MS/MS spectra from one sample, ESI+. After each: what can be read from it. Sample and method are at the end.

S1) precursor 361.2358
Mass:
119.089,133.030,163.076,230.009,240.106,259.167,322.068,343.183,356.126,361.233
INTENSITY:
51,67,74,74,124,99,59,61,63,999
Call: Best ion formula, uncertain: C20H34NaO4+. This scan alone may not settle the call. Retention time: 6.5 min.

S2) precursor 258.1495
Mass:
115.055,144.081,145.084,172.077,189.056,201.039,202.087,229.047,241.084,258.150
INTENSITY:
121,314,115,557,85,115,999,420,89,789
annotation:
C9H7+,C10H10N+,-,C11H10NO+,-,-,C12H12NO2+,-,-,precursor
Call: Likely formula C16H19NO2 ([M+H]+, ion C16H20NO2+). Class: Quinolines and derivatives. Retention time: 6.3 min.
Possible structures for C16H19NO2 [M+H]+ (probability): 0.31 4-methoxy-1-methyl-3-(3-methylbut-2-enyl)quinolin-2-one, COc1c(CC=C(C)C)c(=O)n(C)c2ccccc12; 0.69 something else

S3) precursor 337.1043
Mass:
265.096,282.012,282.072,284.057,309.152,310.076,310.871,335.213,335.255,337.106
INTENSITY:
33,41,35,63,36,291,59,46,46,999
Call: Best ion formula, uncertain: C18H18NaO5+. This ion alone may not settle the call. Retention time: 6.2 min.

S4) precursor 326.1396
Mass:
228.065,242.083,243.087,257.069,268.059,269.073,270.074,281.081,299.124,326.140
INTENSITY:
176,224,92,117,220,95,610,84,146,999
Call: Best ion formula, uncertain: C19H20NO4+. Retention time: 5.7 min.

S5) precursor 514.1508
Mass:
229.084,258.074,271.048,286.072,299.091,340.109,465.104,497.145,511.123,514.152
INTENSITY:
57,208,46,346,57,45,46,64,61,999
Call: Best ion formula, uncertain: C24H27F3NO6S+. Retention time: 6.4 min.
Possible structures for C24H26F3NO6S [M+H]+ (probability): 0.20 COc1ccc2c(c1)C1(C(F)(F)F)OCC(C(=O)OC(C)(C)C)C1N2S(=O)(=O)c1ccc(C)cc1; 0.80 something else

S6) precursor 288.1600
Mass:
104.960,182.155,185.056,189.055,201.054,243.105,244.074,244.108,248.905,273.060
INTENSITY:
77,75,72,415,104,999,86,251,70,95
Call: Composition C17H22NO3+; not identified further. This scan alone may not settle the call. Some main peaks are unassigned, so the spectrum may be mixed. Retention time: 6.1 min.

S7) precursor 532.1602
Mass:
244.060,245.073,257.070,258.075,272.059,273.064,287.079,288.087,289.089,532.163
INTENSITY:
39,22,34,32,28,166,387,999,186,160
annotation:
-,-,-,-,-,-,-,C15H14NO5+,-,precursor
Call: Best ion formula, uncertain: C29H26NO9+. Class: Quinolines and derivatives. Retention time: 6.4 min.

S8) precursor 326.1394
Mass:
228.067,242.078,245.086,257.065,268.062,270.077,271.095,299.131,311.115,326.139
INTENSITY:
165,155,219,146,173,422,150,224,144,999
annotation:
C13H10NO3+,-,-,-,C15H10NO4+,C15H12NO4+,C16H15O4+,C18H19O4+,-,precursor
Call: Best ion formula, uncertain: C19H20NO4+. Retention time: 5.7 min.

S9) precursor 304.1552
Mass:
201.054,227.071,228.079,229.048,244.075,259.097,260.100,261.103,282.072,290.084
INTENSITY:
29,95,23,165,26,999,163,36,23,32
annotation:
-,C14H11O3+,-,-,-,C15H15O4+,-,-,-,-
Call: Best ion formula, uncertain: C17H22NO4+. Retention time: 5.8 min.

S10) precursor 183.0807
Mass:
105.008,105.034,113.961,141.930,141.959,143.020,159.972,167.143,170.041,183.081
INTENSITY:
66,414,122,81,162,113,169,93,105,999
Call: [M+H]+ of C13H10O; a weak lead is Benzophenone, O=C(c1ccccc1)c1ccccc1 or something close to it. Retention time: 5.7 min.

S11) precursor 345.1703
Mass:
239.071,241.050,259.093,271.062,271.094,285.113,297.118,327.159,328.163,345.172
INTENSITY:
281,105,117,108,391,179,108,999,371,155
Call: Likely formula C20H24O5 ([M+H]+, ion C20H25O5+). Retention time: 5.6 min.

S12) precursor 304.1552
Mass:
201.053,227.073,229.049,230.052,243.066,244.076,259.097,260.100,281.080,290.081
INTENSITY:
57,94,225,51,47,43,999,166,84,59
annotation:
-,C14H11O3+,-,-,-,-,C15H15O4+,-,-,-
Call: Best ion formula, uncertain: C17H22NO4+. Retention time: 5.8 min.

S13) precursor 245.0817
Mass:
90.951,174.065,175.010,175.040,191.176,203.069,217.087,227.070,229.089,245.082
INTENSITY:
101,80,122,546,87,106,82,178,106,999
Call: Best ion formula, uncertain: C14H13O4+. May be an in-source fragment. Retention time: 5.9 min.

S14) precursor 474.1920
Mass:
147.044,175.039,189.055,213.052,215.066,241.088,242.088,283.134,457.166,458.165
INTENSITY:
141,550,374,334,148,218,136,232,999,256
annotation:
C9H7O2+,C10H7O3+,C11H9O3+,-,-,C15H13O3+,-,C18H19O3+,C28H25O6+,C27H24NO6+
Call: Best ion formula, uncertain: C28H28NO6+. Retention time: 6.0 min.

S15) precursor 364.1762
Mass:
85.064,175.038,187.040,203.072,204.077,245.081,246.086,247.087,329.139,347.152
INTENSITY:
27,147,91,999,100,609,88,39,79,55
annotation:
-,C10H7O3+,C11H7O3+,C12H11O3+,-,C14H13O4+,-,-,C19H21O5+,C19H23O6+
Call: Likely formula C19H22O6 ([M+NH4]+, ion C19H26NO6+). Retention time: 5.8 min.
Possible structures for C19H22O6 [M+NH4]+ (probability): 0.08 CC(C)CC(=O)OC1C(O)c2c(ccc3ccc(=O)oc23)OC1(C)C; 0.04 CC(C)CC(=O)OC1c2c(ccc3ccc(=O)oc23)OC(C)(C)C1O; 0.03 CCC(C)C(=O)OC1c2c(ccc3ccc(=O)oc23)OC(C)(C)C1O; 0.85 something else

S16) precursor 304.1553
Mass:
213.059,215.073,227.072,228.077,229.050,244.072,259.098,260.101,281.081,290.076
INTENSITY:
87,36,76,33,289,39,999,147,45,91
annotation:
-,-,C14H11O3+,-,-,-,C15H15O4+,-,-,-
Call: Best ion formula, uncertain: C17H22NO4+. Retention time: 5.8 min.

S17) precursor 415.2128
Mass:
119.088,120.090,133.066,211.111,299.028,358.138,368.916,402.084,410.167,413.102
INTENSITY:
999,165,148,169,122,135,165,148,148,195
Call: Best ion formula, uncertain: C24H31O6+. This scan alone may not settle the call. Some main peaks are unassigned, so the spectrum may be mixed. Retention time: 6.2 min.

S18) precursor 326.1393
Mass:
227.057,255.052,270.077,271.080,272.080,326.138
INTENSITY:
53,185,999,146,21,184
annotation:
-,-,C15H12NO4+,-,-,precursor
Call: Likely formula C19H19NO4 ([M+H]+, ion C19H20NO4+). Retention time: 6.2 min.
Possible structures for C19H19NO4 [M+H]+ (probability): 0.22 Junosine, CC(C)=CCc1c(O)cc2c(c1O)c(=O)c1cccc(O)c1n2C; 0.10 Buxifoliadine C, COc1cc2[nH]c3c(O)cccc3c(=O)c2c(O)c1CC=C(C)C; 0.06 Glycocitrine-I, CC(C)=CCc1c(O)cc(O)c2c(=O)c3cccc(O)c3n(C)c12; 0.62 something else

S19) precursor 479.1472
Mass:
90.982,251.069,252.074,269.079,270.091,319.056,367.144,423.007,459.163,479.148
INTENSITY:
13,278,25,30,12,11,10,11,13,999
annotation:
-,-,-,C14H14NaO4+,-,-,-,-,-,precursor
Call: Composition C28H24NaO6+; not identified further. This scan alone may not settle the call. Retention time: 6.0 min.

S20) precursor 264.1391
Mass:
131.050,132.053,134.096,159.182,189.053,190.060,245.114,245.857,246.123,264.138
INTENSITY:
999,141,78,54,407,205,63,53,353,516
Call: Composition C18H18NO+; not identified further. This scan alone may not settle the call. Retention time: 6.3 min.

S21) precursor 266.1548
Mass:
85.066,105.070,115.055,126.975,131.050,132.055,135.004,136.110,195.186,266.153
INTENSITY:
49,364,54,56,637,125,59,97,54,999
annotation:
C5H9O+,C8H9+,C9H7+,-,C9H7O+,-,-,-,-,precursor
Call: Composition C18H20NO+; not identified further. This scan alone may not settle the call. Retention time: 5.9 min.

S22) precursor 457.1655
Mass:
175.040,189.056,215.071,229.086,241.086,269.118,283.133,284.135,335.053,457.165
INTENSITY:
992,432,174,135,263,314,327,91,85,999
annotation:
C10H7O3+,C11H9O3+,C13H11O3+,C14H13O3+,C15H13O3+,C17H17O3+,C18H19O3+,-,-,precursor
Call: Likely formula C28H24O6 ([M+H]+, ion C28H25O6+). Retention time: 6.0 min.

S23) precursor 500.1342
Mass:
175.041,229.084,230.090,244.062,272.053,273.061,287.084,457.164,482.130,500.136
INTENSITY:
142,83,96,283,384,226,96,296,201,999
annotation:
C10H7O3+,-,-,C13H10NO4+,-,C11H13O8+,-,-,-,precursor
Call: Best ion formula, uncertain: C28H22NO8+. Retention time: 6.0 min.

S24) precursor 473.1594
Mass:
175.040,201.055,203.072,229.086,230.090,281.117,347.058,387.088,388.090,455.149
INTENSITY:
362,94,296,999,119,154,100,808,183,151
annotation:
C10H7O3+,C12H9O3+,C12H11O3+,C14H13O3+,-,C18H17O3+,C20H11O6+,C23H15O6+,-,C28H23O6+
Call: Likely formula C28H24O7 ([M+H]+, ion C28H25O7+). Retention time: 6.3 min.

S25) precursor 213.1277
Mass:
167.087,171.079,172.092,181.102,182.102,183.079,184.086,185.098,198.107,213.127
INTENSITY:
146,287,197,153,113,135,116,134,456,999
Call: Composition C15H17O+; not identified further. This scan alone may not settle the call. Retention time: 6.0 min.

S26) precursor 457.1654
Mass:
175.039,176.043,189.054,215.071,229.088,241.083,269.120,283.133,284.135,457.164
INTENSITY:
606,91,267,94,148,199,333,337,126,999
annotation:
C10H7O3+,-,C11H9O3+,C13H11O3+,C14H13O3+,-,C17H17O3+,C18H19O3+,-,precursor
Call: Likely formula C28H24O6 ([M+H]+, ion C28H25O6+). Retention time: 6.0 min.

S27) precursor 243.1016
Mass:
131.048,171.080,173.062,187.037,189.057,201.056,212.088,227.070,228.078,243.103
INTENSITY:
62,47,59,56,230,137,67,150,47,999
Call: Composition C15H15O3+; not identified further. Retention time: 6.4 min.

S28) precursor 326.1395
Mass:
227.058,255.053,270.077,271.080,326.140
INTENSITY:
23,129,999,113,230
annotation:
-,-,C15H12NO4+,-,precursor
Call: Likely formula C19H19NO4 ([M+H]+, ion C19H20NO4+). Retention time: 6.2 min.
Possible structures for C19H19NO4 [M+H]+ (probability): 0.22 Junosine, CC(C)=CCc1c(O)cc2c(c1O)c(=O)c1cccc(O)c1n2C; 0.10 Buxifoliadine C, COc1cc2[nH]c3c(O)cccc3c(=O)c2c(O)c1CC=C(C)C; 0.06 Glycocitrine-I, CC(C)=CCc1c(O)cc(O)c2c(=O)c3cccc(O)c3n(C)c12; 0.62 something else

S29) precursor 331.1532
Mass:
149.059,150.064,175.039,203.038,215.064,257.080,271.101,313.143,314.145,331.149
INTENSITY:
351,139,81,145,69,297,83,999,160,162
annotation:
C9H9O2+,-,C10H7O3+,-,-,C15H13O4+,-,C19H21O4+,-,-
Call: Likely formula C19H22O5 ([M+H]+, ion C19H23O5+). Retention time: 6.2 min.

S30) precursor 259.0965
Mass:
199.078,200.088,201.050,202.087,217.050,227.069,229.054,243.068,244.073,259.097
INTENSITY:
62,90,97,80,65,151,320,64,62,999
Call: Likely formula C15H14O4 ([M+H]+, ion C15H15O4+). Retention time: 6.4 min.

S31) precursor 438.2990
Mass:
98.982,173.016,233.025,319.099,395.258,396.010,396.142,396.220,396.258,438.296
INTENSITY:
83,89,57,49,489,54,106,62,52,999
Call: Unknown. Retention time: 6.5 min.

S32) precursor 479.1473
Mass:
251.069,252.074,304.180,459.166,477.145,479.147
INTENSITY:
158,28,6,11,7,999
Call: Composition C28H24NaO6+; not identified further. This scan alone may not settle the call. Retention time: 6.0 min.

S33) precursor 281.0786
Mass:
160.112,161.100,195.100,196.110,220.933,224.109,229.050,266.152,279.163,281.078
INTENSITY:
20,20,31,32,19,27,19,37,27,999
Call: Best ion formula, uncertain: C15H14NaO4+. This scan alone may not settle the call. Retention time: 5.8 min.

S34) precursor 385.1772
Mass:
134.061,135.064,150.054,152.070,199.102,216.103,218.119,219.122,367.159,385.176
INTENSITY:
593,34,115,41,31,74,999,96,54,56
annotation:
C8H8NO+,-,C8H8NO2+,-,-,C13H14NO2+,C13H16NO2+,-,-,precursor
Call: Likely formula C21H24N2O5 ([M+H]+, ion C21H25N2O5+). Retention time: 6.4 min.

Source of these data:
Organism: Citrus sinensis
Acquired on: maXis 4G
Preparation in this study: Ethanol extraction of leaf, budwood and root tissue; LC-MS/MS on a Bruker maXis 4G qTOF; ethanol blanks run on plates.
This injection: genotype: rootstock 897 (Cleo x Flying Dragon Trifoliate); disease rating: 2; strain: Ruby Red scion; health: Survivor; material: Roots; extract: ethanol; setting: orchard grove
Project: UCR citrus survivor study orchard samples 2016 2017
